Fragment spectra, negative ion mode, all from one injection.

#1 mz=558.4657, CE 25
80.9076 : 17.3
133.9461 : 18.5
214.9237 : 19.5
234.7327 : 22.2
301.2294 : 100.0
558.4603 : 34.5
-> Likely the lipid Cer 33:1;O2 (C33H65NO3, [M+Cl]-). This ion alone may not settle the call. Estimated probability 0.86. Observed at 9.2 min.
Assigned peaks: 558.4603 C33H65ClNO3- precursor | 301.2294 C18H34ClO-

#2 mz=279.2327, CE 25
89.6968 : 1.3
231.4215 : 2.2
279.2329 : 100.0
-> Tentative composition C18H31O2-. This scan alone may not settle the call. Observed at 9.2 min.

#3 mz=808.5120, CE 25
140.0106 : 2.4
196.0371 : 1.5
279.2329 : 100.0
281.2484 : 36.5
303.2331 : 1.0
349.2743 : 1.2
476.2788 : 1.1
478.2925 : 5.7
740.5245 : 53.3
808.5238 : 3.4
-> Tentative composition C42H76NNaO10P-. Likely class: Glycerophospholipids. This ion alone may not settle the call. Estimated probability 0.90. Observed at 9.3 min.
Assigned peaks: 740.5245 C41H75NO8P- loss of CHNaO2 | 281.2484 C18H33O2- | 279.2329 C18H31O2-

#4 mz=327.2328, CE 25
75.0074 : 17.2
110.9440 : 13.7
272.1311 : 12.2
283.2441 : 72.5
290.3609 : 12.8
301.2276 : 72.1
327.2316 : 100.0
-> Ion formula C22H31O2-; adduct and structure open. This scan alone may not settle the call. Observed at 9.3 min.

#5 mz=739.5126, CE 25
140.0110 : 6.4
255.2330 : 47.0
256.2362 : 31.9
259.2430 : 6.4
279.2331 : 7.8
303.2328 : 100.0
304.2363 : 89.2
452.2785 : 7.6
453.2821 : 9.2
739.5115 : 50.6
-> [M-H]- of PE 36:4, C41H74NO8P. The selected precursor is its M+1 isotope peak. Estimated probability 0.93. Observed at 9.3 min.

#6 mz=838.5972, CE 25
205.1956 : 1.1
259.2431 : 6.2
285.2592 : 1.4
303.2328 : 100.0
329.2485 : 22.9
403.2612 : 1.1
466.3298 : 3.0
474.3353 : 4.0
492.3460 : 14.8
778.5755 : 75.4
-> C47H85NO9P-; most likely C46H84NO7P as [M+HCOO]-. No structure assigned. Likely class: Glycerophospholipids. Estimated probability 0.93. Observed at 9.3 min.
Assigned peaks: 778.5755 C45H81NO7P- loss of C2H4O2 | 492.3460 C25H51NO6P- | 329.2485 C22H33O2- | 303.2328 C20H31O2- | 259.2431 C19H31-

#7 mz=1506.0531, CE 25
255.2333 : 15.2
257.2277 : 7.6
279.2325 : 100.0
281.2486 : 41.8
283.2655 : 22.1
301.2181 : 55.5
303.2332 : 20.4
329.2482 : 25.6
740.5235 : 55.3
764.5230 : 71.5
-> Tentative composition C84H151N2O16P2-. This ion alone may not settle the call. Estimated probability 0.57. Observed at 9.4 min.
Assigned peaks: 303.2332 C20H31O2- | 281.2486 C18H33O2- | 279.2325 C18H31O2- | 257.2277 C19H29- | 255.2333 C16H31O2-

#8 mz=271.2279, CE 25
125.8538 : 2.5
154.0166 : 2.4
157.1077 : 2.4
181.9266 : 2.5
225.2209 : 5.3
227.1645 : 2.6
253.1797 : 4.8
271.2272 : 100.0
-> Tentative composition C16H31O3-. Observed at 9.4 min.

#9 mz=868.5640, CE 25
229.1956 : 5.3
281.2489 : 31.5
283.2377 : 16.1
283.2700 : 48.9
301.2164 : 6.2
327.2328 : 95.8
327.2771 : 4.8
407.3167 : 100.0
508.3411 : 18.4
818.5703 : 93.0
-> Likely the lipid PC 40:6 (C48H84NO8P, [M+Cl]-). Estimated probability 0.80. Observed at 9.4 min.
Assigned peaks: 407.3167 C25H43O4- | 327.2328 C22H31O2- | 301.2164 C20H29O2- | 281.2489 C18H33O2- | 229.1956 C17H25-

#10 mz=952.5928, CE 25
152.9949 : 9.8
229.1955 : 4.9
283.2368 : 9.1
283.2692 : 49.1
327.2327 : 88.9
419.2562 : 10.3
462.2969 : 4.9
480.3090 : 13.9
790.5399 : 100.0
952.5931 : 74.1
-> Tentative composition C51H87NO13P-. Estimated probability 0.58. Observed at 9.5 min.
Ranked candidates for C51H88NO13P [M-H]-: 0.50 CCC=CCC=CCC=CCC=CCC=CCC=CCCC(=O)OC(COC(=O)CCCCCCCCCCCCCCCCC)COP(=O)(O)OCCNCC1(O)OCC(O)C(O)C1O | 0.50 something else
Assigned peaks: 952.5931 C51H87NO13P- precursor | 790.5399 C45H77NO8P- | 480.3090 C23H47NO7P- | 419.2562 C21H40O6P- | 327.2327 C22H31O2- | 229.1955 C17H25- | 152.9949 C3H6O5P-

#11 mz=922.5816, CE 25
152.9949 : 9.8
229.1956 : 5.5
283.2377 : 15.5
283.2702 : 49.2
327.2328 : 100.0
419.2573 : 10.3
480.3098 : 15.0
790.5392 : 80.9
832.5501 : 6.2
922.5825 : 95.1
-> Tentatively the lipid PS 42:6 (C48H82NO10P, [M+CH3COO]-). Estimated probability 0.61. Observed at 9.5 min.
Assigned peaks: 922.5825 C50H85NO12P- precursor | 832.5501 C47H79NO9P- loss of C3H6O3 | 790.5392 C45H77NO8P- | 480.3098 C23H47NO7P- | 419.2573 C21H40O6P- | 327.2328 C22H31O2- | 229.1956 C17H25- | 152.9949 C3H6O5P-

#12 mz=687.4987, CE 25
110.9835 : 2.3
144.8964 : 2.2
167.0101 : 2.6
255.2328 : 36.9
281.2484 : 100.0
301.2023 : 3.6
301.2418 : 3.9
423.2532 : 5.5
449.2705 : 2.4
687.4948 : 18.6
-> [M-H]- of C38H73O8P; a weak lead is CCCCCCC=CCCCCCCCCCC(=O)OC(COC(=O)CCCCCCCCCCCCCCC)COP(=O)(O)OC or something close to it. Likely class: Glycerophospholipids. Estimated probability 0.58. Observed at 9.5 min.
Ranked candidates for C38H73O8P [M-H]-: 0.58 CCCCCCC=CCCCCCCCCCC(=O)OC(COC(=O)CCCCCCCCCCCCCCC)COP(=O)(O)OC | 0.05 CCCCCCCCC=CCCCCCCCC(=O)OCC(COP(=O)(O)OC)OC(=O)CCCCCCCCCCCCCCC (in silico) | 0.37 something else
Assigned peaks: 687.4948 C38H72O8P- precursor | 281.2484 C18H33O2- | 255.2328 C16H31O2-

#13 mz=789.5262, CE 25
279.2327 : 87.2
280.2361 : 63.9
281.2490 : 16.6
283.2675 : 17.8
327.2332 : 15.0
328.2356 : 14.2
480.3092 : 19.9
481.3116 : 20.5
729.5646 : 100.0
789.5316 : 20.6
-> Ion formula C45H75NO8P-; adduct and structure open. The selected precursor is its M+1 isotope peak. Observed at 9.5 min.

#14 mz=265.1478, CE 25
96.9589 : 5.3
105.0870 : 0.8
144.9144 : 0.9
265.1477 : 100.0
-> Tentative composition C12H25O4S-. Observed at 9.6 min.

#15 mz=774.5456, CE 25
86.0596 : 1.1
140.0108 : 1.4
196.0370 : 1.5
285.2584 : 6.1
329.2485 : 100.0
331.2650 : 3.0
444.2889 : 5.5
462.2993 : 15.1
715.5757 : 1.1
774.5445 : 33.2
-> Tentatively the lipid PE O-40:7 (C45H78NO7P, [M-H]-). Estimated probability 0.54. Observed at 9.7 min.
Assigned peaks: 774.5445 C45H77NO7P- precursor | 462.2993 C23H45NO6P- | 444.2889 C23H43NO5P- | 329.2485 C22H33O2- | 285.2584 C21H33-

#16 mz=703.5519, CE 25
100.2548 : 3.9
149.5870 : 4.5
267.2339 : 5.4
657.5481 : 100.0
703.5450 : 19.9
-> Tentative composition C43H75O7-. This scan alone may not settle the call. Observed at 9.7 min.

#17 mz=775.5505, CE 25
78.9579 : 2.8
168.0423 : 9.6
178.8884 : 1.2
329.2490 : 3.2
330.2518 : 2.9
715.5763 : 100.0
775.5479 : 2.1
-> Ion formula C42H80O10P-; adduct and structure open. This scan alone may not settle the call. The spectrum may be mixed. Observed at 9.7 min.

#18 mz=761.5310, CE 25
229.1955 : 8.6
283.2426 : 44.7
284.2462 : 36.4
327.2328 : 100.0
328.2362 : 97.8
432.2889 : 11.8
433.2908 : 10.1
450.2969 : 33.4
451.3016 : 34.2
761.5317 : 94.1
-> Tentative composition C44H75NO7P-. Observed at 9.7 min.

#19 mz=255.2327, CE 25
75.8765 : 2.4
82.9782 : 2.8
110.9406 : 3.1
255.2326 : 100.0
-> Tentative composition C16H31O2-. May be an in-source fragment. Observed at 9.8 min.

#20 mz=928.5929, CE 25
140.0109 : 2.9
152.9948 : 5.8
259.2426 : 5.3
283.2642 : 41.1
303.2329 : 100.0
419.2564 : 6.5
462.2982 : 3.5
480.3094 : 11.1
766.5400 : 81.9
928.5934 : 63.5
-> [M-H]- of C49H88NO13P; a weak lead is CCCCCC=CCC=CCC=CCC=CCCCC(=O)OC(COC(=O)CCCCCCCCCCCCCCCCC)COP(=O)(O)OCCNCC1(O)OCC(O)C(O)C1O or something close to it. Likely class: Glycerophospholipids. Estimated probability 0.57. Observed at 9.8 min.
Ranked candidates for C49H88NO13P [M-H]-: 0.57 CCCCCC=CCC=CCC=CCC=CCCCC(=O)OC(COC(=O)CCCCCCCCCCCCCCCCC)COP(=O)(O)OCCNCC1(O)OCC(O)C(O)C1O | 0.43 something else
Assigned peaks: 928.5934 C49H87NO13P- precursor | 766.5400 C43H77NO8P- | 480.3094 C23H47NO7P- | 419.2564 C21H40O6P- | 303.2329 C20H31O2- | 283.2642 C18H35O2- | 259.2426 C19H31- | 152.9948 C3H6O5P-

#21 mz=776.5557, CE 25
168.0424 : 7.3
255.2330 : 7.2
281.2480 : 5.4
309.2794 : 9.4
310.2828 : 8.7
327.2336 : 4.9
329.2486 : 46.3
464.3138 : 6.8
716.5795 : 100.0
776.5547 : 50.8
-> Tentative composition C42H80O10P-. The selected precursor is its M+1 isotope peak. Observed at 9.8 min.

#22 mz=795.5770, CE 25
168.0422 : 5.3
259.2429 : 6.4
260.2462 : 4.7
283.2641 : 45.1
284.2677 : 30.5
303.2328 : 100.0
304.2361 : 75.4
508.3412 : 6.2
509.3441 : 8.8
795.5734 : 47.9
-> [M-H]- of C45H82NO8P; a weak lead is PE-NMe2(18:3(9Z,12Z,15Z)/20:1(11Z)), CCC=CCC=CCC=CCCCCCCCC(=O)OCC(COP(=O)(O)OCCN(C)C)OC(=O)CCCCCCCCCC=CCCCCCCCC or something close to it. The selected precursor is its M+1 isotope peak. Estimated probability 0.51. Observed at 9.8 min.

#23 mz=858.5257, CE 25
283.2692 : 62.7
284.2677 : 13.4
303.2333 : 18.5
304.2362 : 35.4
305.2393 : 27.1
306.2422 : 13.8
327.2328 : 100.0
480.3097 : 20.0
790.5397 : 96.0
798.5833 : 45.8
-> Likely the lipid PE 40:6 (C45H78NO8P, [M-H+HCOONa]-). This ion alone may not settle the call. Estimated probability 0.73. Observed at 9.8 min.
Assigned peaks: 790.5397 C45H77NO8P- loss of CHNaO2 | 327.2328 C22H31O2- | 303.2333 C20H31O2-

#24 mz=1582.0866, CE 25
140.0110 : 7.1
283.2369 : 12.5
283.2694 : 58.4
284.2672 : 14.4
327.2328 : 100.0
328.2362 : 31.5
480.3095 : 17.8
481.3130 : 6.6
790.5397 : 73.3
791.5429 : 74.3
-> Ion formula C90H155N2O16P2-; adduct and structure open. This ion alone may not settle the call. Some main peaks are unassigned, so the spectrum may be mixed. Observed at 9.8 min.

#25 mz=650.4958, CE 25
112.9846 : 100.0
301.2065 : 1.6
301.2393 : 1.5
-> Tentatively the lipid Cer 34:1;O2 (C34H67NO3, [M+CF3COO]-). This ion alone may not settle the call. Estimated probability 0.70. Observed at 9.9 min.
Assigned peaks: 112.9846 C2F3O2-

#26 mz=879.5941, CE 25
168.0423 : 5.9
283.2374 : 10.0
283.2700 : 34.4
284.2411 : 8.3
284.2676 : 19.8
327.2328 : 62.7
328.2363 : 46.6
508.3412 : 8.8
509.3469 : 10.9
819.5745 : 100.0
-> Tentative composition C49H85NO10P-. The selected precursor is its M+1 isotope peak. Observed at 9.9 min.

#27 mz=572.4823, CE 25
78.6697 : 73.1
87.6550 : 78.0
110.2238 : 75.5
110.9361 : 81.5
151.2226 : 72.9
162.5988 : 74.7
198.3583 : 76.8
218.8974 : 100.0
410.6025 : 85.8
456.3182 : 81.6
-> Ion formula C34H67ClNO3-; adduct and structure open. This ion alone may not settle the call. Some main peaks are unassigned, so the spectrum may be mixed. Observed at 9.9 min.

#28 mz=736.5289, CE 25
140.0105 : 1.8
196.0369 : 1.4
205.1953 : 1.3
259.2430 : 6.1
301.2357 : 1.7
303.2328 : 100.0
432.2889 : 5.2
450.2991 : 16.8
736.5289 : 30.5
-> Tentative composition C42H75NO7P-. Observed at 9.9 min.
Assigned peaks: 736.5289 C42H75NO7P- precursor | 450.2991 C22H45NO6P- | 432.2889 C22H43NO5P- | 303.2328 C20H31O2- | 259.2430 C19H31-

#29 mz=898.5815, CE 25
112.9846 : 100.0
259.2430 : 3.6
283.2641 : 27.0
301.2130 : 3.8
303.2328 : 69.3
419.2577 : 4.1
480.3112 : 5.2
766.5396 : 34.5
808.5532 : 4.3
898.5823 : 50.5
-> Ion formula C48H85NO12P-; adduct and structure open. Likely class: Glycerophospholipids. This scan alone may not settle the call. Estimated probability 0.92. Observed at 10.0 min.
Assigned peaks: 898.5823 C48H85NO12P- precursor | 766.5396 C43H77NO8P- | 480.3112 C30H42NO4- | 303.2328 C20H31O2- | 283.2641 C18H35O2-

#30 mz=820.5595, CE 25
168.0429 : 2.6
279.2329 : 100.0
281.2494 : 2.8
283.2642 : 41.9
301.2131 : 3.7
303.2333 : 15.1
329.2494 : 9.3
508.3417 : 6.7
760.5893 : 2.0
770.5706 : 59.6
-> Tentative composition C44H84ClNO8P-. Estimated probability 0.67. Observed at 10.0 min.
Assigned peaks: 303.2333 C20H31O2- | 283.2642 C18H35O2- | 279.2329 C18H31O2-

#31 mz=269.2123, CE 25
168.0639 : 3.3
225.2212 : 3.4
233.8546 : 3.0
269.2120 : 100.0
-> Ion formula C16H29O3-; adduct and structure open. Observed at 10.0 min.

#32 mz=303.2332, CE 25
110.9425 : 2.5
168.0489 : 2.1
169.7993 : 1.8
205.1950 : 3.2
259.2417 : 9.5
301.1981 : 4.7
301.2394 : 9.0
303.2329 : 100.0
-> Ion formula C20H31O2-; adduct and structure open. May be an in-source fragment. Observed at 10.2 min.

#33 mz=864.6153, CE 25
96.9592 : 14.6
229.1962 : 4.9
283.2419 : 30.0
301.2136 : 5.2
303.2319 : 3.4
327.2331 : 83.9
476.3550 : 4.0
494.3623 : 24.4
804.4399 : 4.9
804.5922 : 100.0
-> Likely the lipid PC O-40:6 (C48H86NO7P, [M+HCOO]-). Estimated probability 0.71. Observed at 10.2 min.
Assigned peaks: 804.5922 C47H83NO7P- loss of C2H4O2 | 327.2331 C22H31O2- | 229.1962 C17H25-

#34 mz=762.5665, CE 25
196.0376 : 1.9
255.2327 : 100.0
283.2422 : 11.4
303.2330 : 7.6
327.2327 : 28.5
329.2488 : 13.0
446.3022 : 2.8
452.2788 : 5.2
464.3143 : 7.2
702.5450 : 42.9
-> C41H81NO9P-; most likely C40H80NO7P as [M+HCOO]-. No structure assigned. Likely class: Glycerophospholipids. Estimated probability 0.87. Observed at 10.2 min.
Assigned peaks: 702.5450 C39H77NO7P- loss of C2H4O2 | 464.3143 C23H47NO6P- | 452.2788 C21H43NO7P- | 329.2488 C22H33O2- | 327.2327 C22H31O2- | 303.2330 C20H31O2- | 283.2422 C21H31- | 255.2327 C16H31O2-

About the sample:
Instrument: Thermo Q Exactive Plus Orbitrap
Study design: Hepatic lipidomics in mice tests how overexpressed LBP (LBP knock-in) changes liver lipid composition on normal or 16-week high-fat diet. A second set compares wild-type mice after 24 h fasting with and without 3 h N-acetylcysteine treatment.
Sample: method: negative mode, reversed phase C18; run type: pooled QC; chromatography: Reversed phase; ACQUITY UPLC CSH C18 (100 x 2.1mm,1.7um); material: Liver
Study: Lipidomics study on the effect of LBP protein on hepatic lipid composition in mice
